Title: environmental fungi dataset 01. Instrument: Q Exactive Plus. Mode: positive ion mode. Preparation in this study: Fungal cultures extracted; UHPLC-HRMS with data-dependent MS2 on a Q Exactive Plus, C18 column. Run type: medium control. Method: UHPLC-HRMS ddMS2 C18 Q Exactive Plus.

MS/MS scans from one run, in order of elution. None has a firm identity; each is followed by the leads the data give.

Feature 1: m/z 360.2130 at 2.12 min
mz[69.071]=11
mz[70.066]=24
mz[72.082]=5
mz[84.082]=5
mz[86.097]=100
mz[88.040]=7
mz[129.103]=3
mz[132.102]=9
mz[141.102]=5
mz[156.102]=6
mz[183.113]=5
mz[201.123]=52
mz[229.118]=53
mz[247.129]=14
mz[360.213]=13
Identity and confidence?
Fragments with one fitting formula: 132.102 C6H14NO2+. No confident formula. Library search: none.

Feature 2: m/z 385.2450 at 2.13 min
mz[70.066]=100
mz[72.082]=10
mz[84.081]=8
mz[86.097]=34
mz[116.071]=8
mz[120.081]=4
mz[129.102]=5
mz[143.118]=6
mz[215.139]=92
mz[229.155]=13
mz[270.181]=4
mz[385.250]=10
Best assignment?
Fragments with one fitting formula: 143.118 C7H15N2O+, 116.071 C5H10NO2+, 86.097 C5H12N+, 84.081 C5H10N+. Possible markers: 86.097 (leucine or isoleucine immonium). No confident formula. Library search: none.

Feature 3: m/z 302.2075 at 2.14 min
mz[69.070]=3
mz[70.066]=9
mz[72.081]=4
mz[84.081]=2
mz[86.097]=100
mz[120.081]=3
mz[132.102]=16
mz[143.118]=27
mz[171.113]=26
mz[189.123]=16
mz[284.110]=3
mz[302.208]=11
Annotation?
Fragments with one fitting formula: 171.113 C8H15N2O2+, 143.118 C7H15N2O+, 132.102 C6H14NO2+, 86.097 C5H12N+. Possible markers: 86.097 (leucine or isoleucine immonium). No confident formula. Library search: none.

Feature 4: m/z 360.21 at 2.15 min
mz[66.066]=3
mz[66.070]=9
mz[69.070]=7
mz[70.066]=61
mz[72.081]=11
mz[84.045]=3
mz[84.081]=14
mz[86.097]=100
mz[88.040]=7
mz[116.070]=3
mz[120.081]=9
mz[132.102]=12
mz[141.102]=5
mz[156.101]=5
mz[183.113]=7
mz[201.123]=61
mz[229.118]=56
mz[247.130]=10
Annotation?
Fragments with one fitting formula: 141.102 C7H13N2O+, 132.102 C6H14NO2+, 120.081 C8H10N+, 88.040 C3H6NO2+, 86.097 C5H12N+, 84.081 C5H10N+, 69.070 C5H9+. Possible markers: 86.097 (leucine or isoleucine immonium). No confident formula. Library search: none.

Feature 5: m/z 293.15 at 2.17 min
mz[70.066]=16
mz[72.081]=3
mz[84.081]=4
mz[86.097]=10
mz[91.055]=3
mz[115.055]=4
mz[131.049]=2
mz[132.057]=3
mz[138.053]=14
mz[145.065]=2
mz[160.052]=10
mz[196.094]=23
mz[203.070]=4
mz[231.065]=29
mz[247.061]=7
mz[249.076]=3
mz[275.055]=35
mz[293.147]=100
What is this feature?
Fragments with one fitting formula: 145.065 C10H9O+, 131.049 C9H7O+, 115.055 C9H7+, 91.055 C7H7+, 86.097 C5H12N+, 84.081 C5H10N+, 72.081 C4H10N+. Possible markers: 86.097 (leucine or isoleucine immonium). No confident formula. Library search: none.

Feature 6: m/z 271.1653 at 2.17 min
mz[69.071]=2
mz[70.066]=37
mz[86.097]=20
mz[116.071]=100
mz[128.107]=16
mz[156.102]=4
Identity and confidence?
Fragments with one fitting formula: 128.107 C7H14NO+, 116.071 C5H10NO2+, 86.097 C5H12N+. Possible markers: 86.097 (leucine or isoleucine immonium). No confident formula. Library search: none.

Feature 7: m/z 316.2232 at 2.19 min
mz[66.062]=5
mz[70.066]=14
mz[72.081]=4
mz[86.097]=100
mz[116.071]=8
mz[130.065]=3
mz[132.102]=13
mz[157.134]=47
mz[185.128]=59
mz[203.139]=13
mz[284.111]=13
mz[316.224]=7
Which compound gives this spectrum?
Fragments with one fitting formula: 157.134 C8H17N2O+, 132.102 C6H14NO2+, 116.071 C5H10NO2+, 86.097 C5H12N+. Possible markers: 86.097 (leucine or isoleucine immonium). No confident formula. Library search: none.

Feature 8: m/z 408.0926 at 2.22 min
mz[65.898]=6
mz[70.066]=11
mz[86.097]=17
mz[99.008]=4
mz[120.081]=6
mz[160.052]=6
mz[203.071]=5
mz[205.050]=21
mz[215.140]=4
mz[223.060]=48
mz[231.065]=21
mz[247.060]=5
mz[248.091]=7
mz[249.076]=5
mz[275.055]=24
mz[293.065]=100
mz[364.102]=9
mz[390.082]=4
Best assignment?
Fragments with one fitting formula: 120.081 C8H10N+, 86.097 C5H12N+. Possible markers: 86.097 (leucine or isoleucine immonium). No confident formula. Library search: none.
